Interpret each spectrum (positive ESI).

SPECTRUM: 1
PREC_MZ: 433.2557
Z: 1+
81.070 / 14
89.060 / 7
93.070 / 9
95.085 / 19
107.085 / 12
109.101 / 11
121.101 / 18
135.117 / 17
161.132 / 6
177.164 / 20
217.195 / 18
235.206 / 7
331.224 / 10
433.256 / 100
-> Small ions: 161.132 C12H17+, 135.117 C10H15+, 109.101 C8H13+, 107.085 C8H11+, 95.085 C7H11+, 93.070 C7H9+, 89.060 C4H9O2+, 81.070 C6H9+. Often a marker: 89.060 (polyethylene glycol unit); isomers are possible. Retention time: 6.1 min.

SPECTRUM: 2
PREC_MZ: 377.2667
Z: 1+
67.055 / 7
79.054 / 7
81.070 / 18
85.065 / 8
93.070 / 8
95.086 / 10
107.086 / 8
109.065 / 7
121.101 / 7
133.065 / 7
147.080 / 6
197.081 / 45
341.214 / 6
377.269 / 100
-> Small ions: 107.086 C8H11+, 95.086 C7H11+, 93.070 C7H9+, 81.070 C6H9+, 79.054 C6H7+, 67.055 C5H7+. Tentative formulas, best first: C23H37O4+ 0.28. Retention time: 5.8 min.

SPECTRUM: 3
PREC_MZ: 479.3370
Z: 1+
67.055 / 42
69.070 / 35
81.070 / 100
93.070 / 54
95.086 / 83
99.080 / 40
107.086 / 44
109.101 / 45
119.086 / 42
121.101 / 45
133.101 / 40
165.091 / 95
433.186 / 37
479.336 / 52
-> Likely formula C28H46O6 ([M+H]+, ion C28H47O6+). Retention time: 6.0 min.
Peaks: 479.336 = C28H47O6+ (precursor); 165.091 = C10H13O2+; 133.101 = C10H13+; 119.086 = C9H11+; 109.101 = C8H13+; 107.086 = C8H11+; 99.080 = C6H11O+; 95.086 = C7H11+; 93.070 = C7H9+; 81.070 = C6H9+; 69.070 = C5H9+; 67.055 = C5H7+

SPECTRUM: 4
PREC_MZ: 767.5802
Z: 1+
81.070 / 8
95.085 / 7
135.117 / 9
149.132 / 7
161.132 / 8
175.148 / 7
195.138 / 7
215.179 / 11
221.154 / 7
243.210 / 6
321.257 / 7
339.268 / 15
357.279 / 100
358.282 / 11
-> Tentatively CC(CCC(=O)OC1CCC2(C)C(CCC3C2CC(O)C2(C)C(C(C)CCC(=O)O)CCC32)C1)C1CCC2C3CCC4CC(O)CCC4(C)C3CC(O)C12C or a related isomer (C48H78O7, [M+H]+). Class: Steroids and steroid derivatives. Retention time: 5.7 min.
Peaks: 357.279 = C24H37O2+; 339.268 = C24H35O+; 321.257 = C24H33+; 243.210 = C18H27+; 221.154 = C14H21O2+; 215.179 = C16H23+; 195.138 = C12H19O2+; 175.148 = C13H19+; 161.132 = C12H17+; 149.132 = C11H17+; 135.117 = C10H15+; 95.085 = C7H11+; 81.070 = C6H9+

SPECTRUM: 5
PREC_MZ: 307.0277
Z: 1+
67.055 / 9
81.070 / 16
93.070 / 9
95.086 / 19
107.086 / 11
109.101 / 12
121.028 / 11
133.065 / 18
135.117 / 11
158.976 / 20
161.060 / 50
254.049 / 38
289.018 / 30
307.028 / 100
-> Ion formula probably C16H13Cl2O2+. Retention time: 5.5 min.
Peaks: 307.028 = C16H13Cl2O2+ (precursor); 289.018 = C16H11Cl2O+; 254.049 = C16H11ClO+•; 161.060 = C10H9O2+; 158.976 = C7H5Cl2+; 133.065 = C9H9O+; 121.028 = C7H5O2+; 107.086 = C8H11+; 93.070 = C7H9+; 81.070 = C6H9+; 67.055 = C5H7+

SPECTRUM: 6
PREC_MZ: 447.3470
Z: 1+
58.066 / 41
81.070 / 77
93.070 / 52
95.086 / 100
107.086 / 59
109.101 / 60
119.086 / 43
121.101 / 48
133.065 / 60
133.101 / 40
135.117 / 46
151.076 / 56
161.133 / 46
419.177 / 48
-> Small ions: 161.133 C12H17+, 135.117 C10H15+, 133.101 C10H13+, 119.086 C9H11+, 109.101 C8H13+, 107.086 C8H11+, 95.086 C7H11+, 93.070 C7H9+, 81.070 C6H9+, 58.066 C3H8N+. Retention time: 5.4 min.

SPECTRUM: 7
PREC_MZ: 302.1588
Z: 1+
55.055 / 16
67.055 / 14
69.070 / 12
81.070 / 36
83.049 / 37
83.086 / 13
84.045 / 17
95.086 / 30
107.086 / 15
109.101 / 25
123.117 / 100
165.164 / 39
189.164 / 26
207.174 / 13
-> Ion formula C14H24NO6+; adduct and structure open. This scan alone may not settle the call. Retention time: 5.5 min.
Peaks: 165.164 = C12H21+; 123.117 = C9H15+; 109.101 = C8H13+; 107.086 = C8H11+; 95.086 = C7H11+; 84.045 = C4H6NO+; 83.086 = C6H11+; 83.049 = C5H7O+; 81.070 = C6H9+; 69.070 = C5H9+; 67.055 = C5H7+; 55.055 = C4H7+

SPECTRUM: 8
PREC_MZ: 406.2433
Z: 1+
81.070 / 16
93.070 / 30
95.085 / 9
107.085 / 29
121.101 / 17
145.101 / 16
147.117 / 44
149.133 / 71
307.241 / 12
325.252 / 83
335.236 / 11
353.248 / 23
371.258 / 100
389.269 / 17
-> Ion formula C19H36NO8+; adduct and structure open. This scan alone may not settle the call. Some main peaks are unassigned, so the spectrum may be mixed. Retention time: 5.4 min.

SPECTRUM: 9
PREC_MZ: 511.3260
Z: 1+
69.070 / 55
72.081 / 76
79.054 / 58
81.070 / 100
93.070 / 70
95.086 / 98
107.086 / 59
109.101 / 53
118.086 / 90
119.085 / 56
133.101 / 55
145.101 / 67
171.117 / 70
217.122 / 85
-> Ion formula probably C28H47O8+. This scan alone may not settle the call. Retention time: 5.3 min.
Peaks: 217.122 = C14H17O2+; 171.117 = C13H15+; 145.101 = C11H13+; 133.101 = C10H13+; 119.085 = C9H11+; 109.101 = C8H13+; 107.086 = C8H11+; 95.086 = C7H11+; 93.070 = C7H9+; 81.070 = C6H9+; 79.054 = C6H7+; 69.070 = C5H9+

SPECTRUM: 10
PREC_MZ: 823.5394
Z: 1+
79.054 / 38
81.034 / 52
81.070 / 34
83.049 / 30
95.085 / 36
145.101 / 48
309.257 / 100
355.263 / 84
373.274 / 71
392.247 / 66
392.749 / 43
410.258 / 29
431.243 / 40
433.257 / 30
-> Small ions: 145.101 C11H13+, 95.085 C7H11+, 83.049 C5H7O+, 81.070 C6H9+, 81.034 C5H5O+, 79.054 C6H7+. Retention time: 5.4 min.

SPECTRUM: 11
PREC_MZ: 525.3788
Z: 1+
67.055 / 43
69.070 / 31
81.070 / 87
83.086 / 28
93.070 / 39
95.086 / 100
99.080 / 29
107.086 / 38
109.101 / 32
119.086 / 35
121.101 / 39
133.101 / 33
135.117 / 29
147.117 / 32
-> Ion formula probably C30H53O7+. Retention time: 6.0 min.
Peaks: 147.117 = C11H15+; 135.117 = C10H15+; 133.101 = C10H13+; 119.086 = C9H11+; 109.101 = C8H13+; 107.086 = C8H11+; 99.080 = C6H11O+; 95.086 = C7H11+; 93.070 = C7H9+; 83.086 = C6H11+; 81.070 = C6H9+; 69.070 = C5H9+; 67.055 = C5H7+
Possible structures for C30H52O7 [M+H]+ (probability): Cubensic acid, CCC(C)CC(C=C(C)C(O)C(C)C=CC(O)C(C)C=CC(O)C(C)C=C(C)C(O)C(C)C(=O)O)CO 0.10; other 0.90

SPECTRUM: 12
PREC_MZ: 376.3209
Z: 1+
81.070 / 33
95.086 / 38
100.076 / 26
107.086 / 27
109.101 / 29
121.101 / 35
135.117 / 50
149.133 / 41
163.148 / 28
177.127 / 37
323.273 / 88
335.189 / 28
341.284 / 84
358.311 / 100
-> Tentatively CC(CCC(N)=O)C1CCC2C3CCC4CC(O)CCC4(C)C3CCC12C or a related isomer (C24H41NO2, [M+H]+). Class: Steroids and steroid derivatives. Retention time: 6.1 min.
Peaks: 358.311 = C24H40NO+; 341.284 = C24H37O+; 323.273 = C24H35+; 177.127 = C12H17O+; 163.148 = C12H19+; 149.133 = C11H17+; 135.117 = C10H15+; 109.101 = C8H13+; 107.086 = C8H11+; 100.076 = C5H10NO+; 95.086 = C7H11+; 81.070 = C6H9+
Possible structures for C24H41NO2 [M+H]+ (probability): CC(CCC(N)=O)C1CCC2C3CCC4CC(O)CCC4(C)C3CCC12C 0.36; CC(CCC(N)=O)C1CCC2C3C(O)CC4CCCCC4(C)C3CCC12C 0.13; other 0.51

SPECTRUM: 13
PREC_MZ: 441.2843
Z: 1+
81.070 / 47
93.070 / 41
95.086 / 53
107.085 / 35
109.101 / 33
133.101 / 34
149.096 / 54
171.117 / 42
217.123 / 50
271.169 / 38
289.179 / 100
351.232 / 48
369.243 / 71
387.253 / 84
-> Neutral losses: 3 H2O to 387.253. Small ions: 171.117 C13H15+, 133.101 C10H13+, 109.101 C8H13+, 107.085 C8H11+, 95.086 C7H11+, 93.070 C7H9+, 81.070 C6H9+. Retention time: 5.4 min.

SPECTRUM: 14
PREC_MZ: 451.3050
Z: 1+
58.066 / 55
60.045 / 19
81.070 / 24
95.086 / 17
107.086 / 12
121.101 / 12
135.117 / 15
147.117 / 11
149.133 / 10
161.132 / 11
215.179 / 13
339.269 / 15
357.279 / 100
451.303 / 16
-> Ion formula probably C26H43O6+. Retention time: 5.7 min.
Peaks: 451.303 = C26H43O6+ (precursor); 357.279 = C24H37O2+; 339.269 = C24H35O+; 215.179 = C16H23+; 161.132 = C12H17+; 149.133 = C11H17+; 147.117 = C11H15+; 135.117 = C10H15+; 107.086 = C8H11+; 95.086 = C7H11+; 81.070 = C6H9+

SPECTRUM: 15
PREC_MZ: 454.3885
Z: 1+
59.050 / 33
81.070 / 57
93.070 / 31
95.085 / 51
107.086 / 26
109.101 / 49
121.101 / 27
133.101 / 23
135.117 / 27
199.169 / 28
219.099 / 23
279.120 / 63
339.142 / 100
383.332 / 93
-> Ion formula probably C27H52NO4+. This scan alone may not settle the call. Retention time: 5.9 min.
Peaks: 383.332 = C27H43O+; 199.169 = C12H23O2+; 135.117 = C10H15+; 133.101 = C10H13+; 109.101 = C8H13+; 107.086 = C8H11+; 95.085 = C7H11+; 93.070 = C7H9+; 81.070 = C6H9+; 59.050 = C3H7O+

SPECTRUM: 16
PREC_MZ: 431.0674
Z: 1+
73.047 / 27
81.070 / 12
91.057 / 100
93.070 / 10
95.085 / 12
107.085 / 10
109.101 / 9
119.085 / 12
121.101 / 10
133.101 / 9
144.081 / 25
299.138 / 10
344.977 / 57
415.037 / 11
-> Small ions: 144.081 C10H10N+, 133.101 C10H13+, 119.085 C9H11+, 109.101 C8H13+, 107.085 C8H11+, 95.085 C7H11+, 93.070 C7H9+, 81.070 C6H9+. Retention time: 5.5 min.

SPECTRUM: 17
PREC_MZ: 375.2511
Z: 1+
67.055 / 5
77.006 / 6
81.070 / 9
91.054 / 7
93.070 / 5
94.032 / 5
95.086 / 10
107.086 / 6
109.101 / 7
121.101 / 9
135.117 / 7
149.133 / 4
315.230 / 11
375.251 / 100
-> Neutral losses: C2H4O2 to 315.230. Small ions: 149.133 C11H17+, 135.117 C10H15+, 109.101 C8H13+, 107.086 C8H11+, 95.086 C7H11+, 93.070 C7H9+, 91.054 C7H7+, 81.070 C6H9+, 67.055 C5H7+. Often a marker: 91.054 (benzyl or tropylium); isomers are possible. Retention time: 6.0 min.

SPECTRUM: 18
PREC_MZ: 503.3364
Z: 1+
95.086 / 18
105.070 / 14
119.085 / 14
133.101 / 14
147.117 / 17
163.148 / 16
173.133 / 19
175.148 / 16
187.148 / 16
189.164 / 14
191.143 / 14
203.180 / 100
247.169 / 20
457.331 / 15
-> [M+H]+ of C30H46O6, probably Medicagenic acid, CC1(C)CCC2(C(=O)O)CCC3(C)C(=CCC4C5(C)CC(O)C(O)C(C)(C(=O)O)C5CCC43C)C2C1. Class: Prenol lipids. Retention time: 5.6 min.
Peaks: 457.331 = C29H45O4+; 247.169 = C16H23O2+; 203.180 = C15H23+; 191.143 = C13H19O+; 189.164 = C14H21+; 187.148 = C14H19+; 175.148 = C13H19+; 173.133 = C13H17+; 163.148 = C12H19+; 147.117 = C11H15+; 133.101 = C10H13+; 119.085 = C9H11+; 105.070 = C8H9+; 95.086 = C7H11+
Possible structures for C30H46O6 [M+H]+ (probability): Medicagenic acid, CC1(C)CCC2(C(=O)O)CCC3(C)C(=CCC4C5(C)CC(O)C(O)C(C)(C(=O)O)C5CCC43C)C2C1 0.71; other 0.29

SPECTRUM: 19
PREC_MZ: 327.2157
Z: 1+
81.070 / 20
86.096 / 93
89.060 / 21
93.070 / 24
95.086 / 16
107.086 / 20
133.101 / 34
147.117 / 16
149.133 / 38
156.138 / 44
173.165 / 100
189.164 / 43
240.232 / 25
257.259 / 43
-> Small ions: 149.133 C11H17+, 147.117 C11H15+, 133.101 C10H13+, 107.086 C8H11+, 95.086 C7H11+, 93.070 C7H9+, 89.060 C4H9O2+, 86.096 C5H12N+, 81.070 C6H9+. Often a marker: 89.060 (polyethylene glycol unit), 86.096 (leucine or isoleucine immonium); isomers are possible. Retention time: 5.7 min.

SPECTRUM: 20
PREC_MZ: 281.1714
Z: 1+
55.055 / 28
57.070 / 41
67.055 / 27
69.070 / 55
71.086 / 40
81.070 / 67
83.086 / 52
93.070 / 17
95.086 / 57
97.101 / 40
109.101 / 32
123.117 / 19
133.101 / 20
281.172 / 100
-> Ion formula probably C14H26NaO4+. Retention time: 5.9 min.
Peaks: 281.172 = C14H26NaO4+ (precursor); 133.101 = C10H13+; 123.117 = C9H15+; 109.101 = C8H13+; 97.101 = C7H13+; 95.086 = C7H11+; 93.070 = C7H9+; 83.086 = C6H11+; 81.070 = C6H9+; 71.086 = C5H11+; 69.070 = C5H9+; 67.055 = C5H7+; 57.070 = C4H9+; 55.055 = C4H7+

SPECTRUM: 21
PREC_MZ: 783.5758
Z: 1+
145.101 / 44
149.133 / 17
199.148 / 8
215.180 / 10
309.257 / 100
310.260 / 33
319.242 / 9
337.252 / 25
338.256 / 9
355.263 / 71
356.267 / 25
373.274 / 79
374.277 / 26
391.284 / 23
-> Ion formula probably C48H79O8+. The call may need more than this one scan. Retention time: 5.4 min.
Peaks: 391.284 = C24H39O4+; 373.274 = C24H37O3+; 355.263 = C24H35O2+; 337.252 = C24H33O+; 319.242 = C24H31+; 309.257 = C23H33+; 215.180 = C16H23+; 199.148 = C15H19+; 149.133 = C11H17+; 145.101 = C11H13+
Possible structures for C48H78O8 [M+H]+ (probability): CC(CCC(=O)O)C1CCC2C3C(O)CC4CC(OC(=O)CCC(C)C5CCC6C7C(O)CC8CC(O)CCC8(C)C7CC(O)C56C)CCC4(C)C3CCC12C 0.20; CC(CCC(=O)OC1CCC2(C)C(C1)CC(O)C1C2CC(O)C2(C)C(C(C)CCC(=O)O)CCC12)C1CCC2C3CCC4CC(O)CCC4(C)C3CC(O)C12C 0.05; CC(CCC(=O)OC1CCC2(C)C(C1)CC(O)C1C2CC(O)C2(C)C(C(C)CCC(=O)O)CCC12)C1CCC2C3C(O)CC4CC(O)CCC4(C)C3CCC12C 0.04; other 0.71

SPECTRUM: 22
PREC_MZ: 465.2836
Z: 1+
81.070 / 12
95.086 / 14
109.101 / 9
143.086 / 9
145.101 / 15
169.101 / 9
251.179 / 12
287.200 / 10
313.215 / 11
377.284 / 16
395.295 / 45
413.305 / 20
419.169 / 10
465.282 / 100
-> Small ions: 169.101 C13H13+, 145.101 C11H13+, 143.086 C11H11+, 109.101 C8H13+, 95.086 C7H11+, 81.070 C6H9+. Retention time: 5.4 min.

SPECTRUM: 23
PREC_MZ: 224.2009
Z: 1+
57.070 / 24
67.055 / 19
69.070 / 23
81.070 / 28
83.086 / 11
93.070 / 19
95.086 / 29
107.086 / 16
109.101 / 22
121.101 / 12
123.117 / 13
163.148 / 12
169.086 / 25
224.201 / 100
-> Tentatively the lipid FA 10:2 amide of isobutylamine (C14H25NO, [M+H]+). Retention time: 6.0 min.
Peaks: 224.201 = C14H26NO+ (precursor); 163.148 = C12H19+; 123.117 = C9H15+; 109.101 = C8H13+; 107.086 = C8H11+; 95.086 = C7H11+; 93.070 = C7H9+; 83.086 = C6H11+; 81.070 = C6H9+; 69.070 = C5H9+; 67.055 = C5H7+; 57.070 = C4H9+

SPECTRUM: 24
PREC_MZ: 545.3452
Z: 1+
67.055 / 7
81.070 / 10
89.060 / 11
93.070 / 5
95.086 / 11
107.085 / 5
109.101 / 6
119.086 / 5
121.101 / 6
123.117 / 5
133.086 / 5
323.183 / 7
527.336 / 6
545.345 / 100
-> Neutral losses: H2O to 527.336. Small ions: 123.117 C9H15+, 119.086 C9H11+, 109.101 C8H13+, 107.085 C8H11+, 95.086 C7H11+, 93.070 C7H9+, 89.060 C4H9O2+, 81.070 C6H9+, 67.055 C5H7+. Often a marker: 89.060 (polyethylene glycol unit); isomers are possible. Tentative formulas, best first: C27H49N2O9+ 0.12. Retention time: 5.7 min.

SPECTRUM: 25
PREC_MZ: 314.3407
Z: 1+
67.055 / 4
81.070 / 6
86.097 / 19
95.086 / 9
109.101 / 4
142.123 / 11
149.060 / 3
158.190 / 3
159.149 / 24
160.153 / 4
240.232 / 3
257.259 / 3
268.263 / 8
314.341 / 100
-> Small ions: 158.190 C10H24N+, 109.101 C8H13+, 95.086 C7H11+, 86.097 C5H12N+, 81.070 C6H9+, 67.055 C5H7+. Often a marker: 86.097 (leucine or isoleucine immonium); isomers are possible. Retention time: 5.4 min.

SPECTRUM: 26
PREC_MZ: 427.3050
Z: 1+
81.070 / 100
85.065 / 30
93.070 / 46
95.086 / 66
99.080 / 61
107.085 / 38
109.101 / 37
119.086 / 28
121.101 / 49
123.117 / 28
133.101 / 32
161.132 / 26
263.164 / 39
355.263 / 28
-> Small ions: 161.132 C12H17+, 133.101 C10H13+, 123.117 C9H15+, 119.086 C9H11+, 109.101 C8H13+, 107.085 C8H11+, 95.086 C7H11+, 93.070 C7H9+, 81.070 C6H9+. Retention time: 5.3 min.

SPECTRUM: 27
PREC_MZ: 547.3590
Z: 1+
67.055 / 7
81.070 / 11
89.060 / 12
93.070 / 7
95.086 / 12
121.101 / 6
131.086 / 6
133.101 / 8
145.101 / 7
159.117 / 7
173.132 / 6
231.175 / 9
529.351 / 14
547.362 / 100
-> Tentative formulas, best first: C27H51N2O9+ 0.68. Top candidate: [M+H]+ of C27H50N2O9. Under C27H51N2O9+: peaks explained: 529.351 C27H49N2O8+, 231.175 C16H23O+, 173.132 C13H17+, 159.117 C12H15+, 145.101 C11H13+, 133.101 C10H13+, 131.086 C10H11+, 95.086 C7H11+, 93.070 C7H9+, 89.060 C4H9O2+, 81.070 C6H9+, 67.055 C5H7+. Retention time: 5.6 min.

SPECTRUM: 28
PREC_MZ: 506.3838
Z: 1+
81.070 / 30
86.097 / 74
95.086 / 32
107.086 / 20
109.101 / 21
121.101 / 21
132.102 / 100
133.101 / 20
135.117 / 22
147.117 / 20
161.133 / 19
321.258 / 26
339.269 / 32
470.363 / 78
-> Tentatively leucinodeoxycholic acid, CC(C)CC(NC(=O)CCC(C)C1CCC2C3CCC4CC(O)CCC4(C)C3CC(O)C12C)C(=O)O or a related isomer (C30H51NO5, [M+H]+). Class: Steroids and steroid derivatives. Retention time: 5.9 min.
Peaks: 470.363 = C30H48NO3+; 161.133 = C12H17+; 147.117 = C11H15+; 135.117 = C10H15+; 133.101 = C10H13+; 132.102 = C6H14NO2+; 109.101 = C8H13+; 107.086 = C8H11+; 95.086 = C7H11+; 86.097 = C5H12N+; 81.070 = C6H9+
Possible structures for C30H51NO5 [M+H]+ (probability): leucinodeoxycholic acid, CC(C)CC(NC(=O)CCC(C)C1CCC2C3CCC4CC(O)CCC4(C)C3CC(O)C12C)C(=O)O 0.69; Ile-DCA, CCC(C)C(NC(=O)CCC(C)C1CCC2C3CCC4CC(O)CCC4(C)C3CC(O)C12C)C(=O)O 0.03; other 0.28

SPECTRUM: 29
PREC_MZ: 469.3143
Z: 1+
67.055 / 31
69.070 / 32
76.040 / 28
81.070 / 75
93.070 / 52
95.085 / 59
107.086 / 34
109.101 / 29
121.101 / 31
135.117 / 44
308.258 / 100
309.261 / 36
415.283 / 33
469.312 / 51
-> Neutral losses: 3 H2O to 415.283. Small ions: 135.117 C10H15+, 109.101 C8H13+, 107.086 C8H11+, 95.085 C7H11+, 93.070 C7H9+, 81.070 C6H9+, 76.040 C2H6NO2+, 69.070 C5H9+, 67.055 C5H7+. Retention time: 5.7 min.

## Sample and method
Organism: Homo sapiens
MS platform: Q Exactive
Study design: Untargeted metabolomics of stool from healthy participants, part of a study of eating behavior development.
This injection: extract: ethanol-water (9:1); clinical group: healthy; material: stool; method: C18 RP-UHPLC, Q Exactive, positive mode
Dataset: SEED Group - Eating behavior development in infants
